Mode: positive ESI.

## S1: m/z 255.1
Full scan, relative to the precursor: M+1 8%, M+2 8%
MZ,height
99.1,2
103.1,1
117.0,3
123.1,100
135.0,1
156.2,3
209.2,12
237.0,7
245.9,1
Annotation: [M]+ of C11H15N2O5; best candidate, uncertain: Nicotinamide riboside, NC(=O)c1ccc[n+](C2OC(CO)C(O)C2O)c1. Confidence 0.64. tR 418 s. Collision energy 35.
Candidates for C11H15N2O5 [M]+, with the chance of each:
  0.64 Nicotinamide riboside, NC(=O)c1ccc[n+](C2OC(CO)C(O)C2O)c1
  0.36 other

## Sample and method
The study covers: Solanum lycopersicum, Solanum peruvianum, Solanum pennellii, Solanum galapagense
Mass spectrometer: LTQ-FT (Thermo Fisher Scientific)
This injection: cultivar: LA0716; tissue: fruit; organism: Solanum pennellii
Study: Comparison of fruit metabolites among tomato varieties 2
